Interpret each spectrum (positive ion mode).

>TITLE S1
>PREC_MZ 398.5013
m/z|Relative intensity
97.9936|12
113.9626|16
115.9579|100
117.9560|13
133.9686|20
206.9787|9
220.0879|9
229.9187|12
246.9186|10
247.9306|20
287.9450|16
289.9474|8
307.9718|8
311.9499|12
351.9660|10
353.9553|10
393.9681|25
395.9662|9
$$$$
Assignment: Likely inorganic or metal-containing ion. A better scan would help confirm this. RT = 1.0 min

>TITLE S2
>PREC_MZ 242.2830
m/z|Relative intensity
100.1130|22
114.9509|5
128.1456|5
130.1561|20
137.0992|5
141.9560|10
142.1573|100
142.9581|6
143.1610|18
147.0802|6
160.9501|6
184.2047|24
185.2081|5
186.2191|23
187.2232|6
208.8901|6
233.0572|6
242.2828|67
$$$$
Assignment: Tentatively Tetrabutylammonium, CCCC[N+](CCCC)(CCCC)CCCC (C16H36N, [M]+). Class: Organonitrogen compounds. A better scan would help confirm this. RT = 2.0 min.
Assigned peaks: 242.2828 = C16H36N+ precursor; 184.2047 = C12H26N+ (C4H10 lost); 142.1573 = C9H20N+ (C7H16 lost); 100.1130 = C6H14N+ (C10H22 lost)
Possible structures for C16H36N [M]+ (probability): 0.55 Tetrabutylammonium, CCCC[N+](CCCC)(CCCC)CCCC; 0.07 tributyl(2-methylpropyl)azanium, CCCC[N+](CCCC)(CCCC)CC(C)C; 0.05 dibutyl-ethyl-hexylazanium, CCCCCC[N+](CC)(CCCC)CCCC; 0.05 dibutyl-bis(2-methylpropyl)azanium, CCCC[N+](CCCC)(CC(C)C)CC(C)C; 0.28 something else

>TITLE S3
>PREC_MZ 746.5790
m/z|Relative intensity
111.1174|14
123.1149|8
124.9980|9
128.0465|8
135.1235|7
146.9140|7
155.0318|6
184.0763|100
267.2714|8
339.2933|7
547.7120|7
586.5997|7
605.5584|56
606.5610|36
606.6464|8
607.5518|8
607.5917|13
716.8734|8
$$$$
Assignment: Losses from the precursor: C2H8NO4P to 605.5584. Fragments with one fitting formula: 111.1174 C8H15+. RT = 3.1 min

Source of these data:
Acquired on: maXis
Run details: method: organic extract, maXis; run type: blank
Title: Human dataset
Repository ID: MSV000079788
